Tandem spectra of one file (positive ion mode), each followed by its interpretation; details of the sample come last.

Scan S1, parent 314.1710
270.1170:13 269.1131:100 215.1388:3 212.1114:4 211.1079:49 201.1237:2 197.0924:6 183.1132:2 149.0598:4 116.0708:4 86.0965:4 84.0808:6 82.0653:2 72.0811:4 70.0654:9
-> Ion formula probably C14H24N3O5+. (p = 0.66). Retention time: 0.5 min.
Annotated peaks: 269.1131 C12H17N2O5+ (loss of C2H7N); 211.1079 C10H15N2O3+; 197.0924 C9H13N2O3+; 149.0598 C9H9O2+; 84.0808 C5H10N+; 70.0654 C4H8N+

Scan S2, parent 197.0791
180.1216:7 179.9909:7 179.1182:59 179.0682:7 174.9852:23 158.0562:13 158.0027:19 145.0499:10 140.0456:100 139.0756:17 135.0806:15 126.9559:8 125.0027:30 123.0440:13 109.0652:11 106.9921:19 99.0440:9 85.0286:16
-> Low-mass fragments fit 145.0499 C6H9O4+, 140.0456 C5H6N3O2+, 135.0806 C9H11O+, 123.0440 C7H7O2+, 99.0440 C5H7O2+, 85.0286 C4H5O2+. Retention time: 0.8 min.

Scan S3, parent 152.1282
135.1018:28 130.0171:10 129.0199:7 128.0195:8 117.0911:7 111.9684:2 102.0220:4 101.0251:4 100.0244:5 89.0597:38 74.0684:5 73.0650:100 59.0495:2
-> Tentatively 2-(2-Ethoxyethoxy)ethanol, CCOCCOCCO (C6H14O3, [M+NH4]+). Likely class: Organooxygen compounds. (p = 0.69). Retention time: 0.8 min.
Chance of each structure for C6H14O3 [M+NH4]+: 2-(2-Ethoxyethoxy)ethanol, CCOCCOCCO (69%); other (31%)
Annotated peaks: 135.1018 C6H15O3+ (loss of NH3); 117.0911 C6H13O2+ (loss of H2O + NH3); 89.0597 C4H9O2+ (loss of C2H9NO); 73.0650 C4H9O+ (loss of C2H9NO2)

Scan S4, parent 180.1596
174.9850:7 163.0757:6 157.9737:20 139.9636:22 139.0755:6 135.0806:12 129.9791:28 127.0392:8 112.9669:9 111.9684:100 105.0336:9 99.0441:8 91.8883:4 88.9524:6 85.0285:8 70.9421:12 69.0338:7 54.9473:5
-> Likely inorganic or metal-containing ion. This scan alone may not settle the call. (p = 0.78). Retention time: 0.8 min.

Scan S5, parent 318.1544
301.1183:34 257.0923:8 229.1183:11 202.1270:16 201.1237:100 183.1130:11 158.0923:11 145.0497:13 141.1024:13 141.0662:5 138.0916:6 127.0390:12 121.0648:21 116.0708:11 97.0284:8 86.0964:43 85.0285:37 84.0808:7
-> Composition C14H24NO7+; not identified further. This scan alone may not settle the call. Retention time: 0.7 min.

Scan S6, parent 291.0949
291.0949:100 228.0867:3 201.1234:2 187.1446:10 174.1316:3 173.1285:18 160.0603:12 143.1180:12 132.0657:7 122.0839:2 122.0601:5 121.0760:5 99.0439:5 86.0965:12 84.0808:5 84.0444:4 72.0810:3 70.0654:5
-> Ion C12H16N2NaO5+, likely [M+Na]+ of C12H16N2O5; structure open. Another ion of the same compound would help confirm this. (p = 0.84). Retention time: 0.5 min.
Annotated peaks: 291.0949 C12H16N2NaO5+ precursor; 228.0867 C10H14NO5+ (loss of C2H2NNa); 160.0603 C6H10NO4+; 132.0657 C5H10NO3+; 122.0839 C7H10N2+•; 122.0601 C7H8NO+; 121.0760 C7H9N2+; 99.0439 C5H7O2+; 86.0965 C5H12N+; 84.0808 C5H10N+; 84.0444 C4H6NO+; 72.0810 C4H10N+; 70.0654 C4H8N+

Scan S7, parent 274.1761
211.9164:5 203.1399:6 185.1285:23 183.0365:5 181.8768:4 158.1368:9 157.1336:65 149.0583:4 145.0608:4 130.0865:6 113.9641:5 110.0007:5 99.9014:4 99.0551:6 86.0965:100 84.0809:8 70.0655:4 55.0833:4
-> Ion C12H24N3O4+, likely [M+H]+ of C12H23N3O4; structure open. (p = 0.97). Retention time: 0.6 min.
Chance of each structure for C12H23N3O4 [M+H]+: Ile-Ala-Ala, CCC(C)C(N)C(=O)NC(C)C(=O)NC(C)C(=O)O (13%); Leu-Ala-Ala, CC(C)CC(N)C(=O)NC(C)C(=O)NC(C)C(=O)O (7%); Ala-Ile-Ala, CCC(C)C(NC(=O)C(C)N)C(=O)NC(C)C(=O)O (5%); Ala-Leu-Ala, CC(C)CC(NC(=O)C(C)N)C(=O)NC(C)C(=O)O (3%); other (72%)
Annotated peaks: 203.1399 C9H19N2O3+ (loss of C3H5NO); 185.1285 C9H17N2O2+ (loss of C3H7NO2); 157.1336 C8H17N2O+; 145.0608 C5H9N2O3+; 130.0865 C6H12NO2+; 99.0551 C4H7N2O+; 86.0965 C5H12N+; 84.0809 C5H10N+; 70.0655 C4H8N+

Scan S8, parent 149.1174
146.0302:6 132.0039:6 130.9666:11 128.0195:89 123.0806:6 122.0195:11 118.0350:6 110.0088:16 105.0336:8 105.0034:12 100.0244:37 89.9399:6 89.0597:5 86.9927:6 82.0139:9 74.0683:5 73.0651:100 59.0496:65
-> Ion C7H17O3+, likely [M+H]+ of C7H16O3; structure open. Retention time: 1.8 min.

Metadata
Species: Homo sapiens
Mass spectrometer: Q Exactive
This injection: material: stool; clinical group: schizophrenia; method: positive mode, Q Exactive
Dataset: Schizophrenia and aging study
Repository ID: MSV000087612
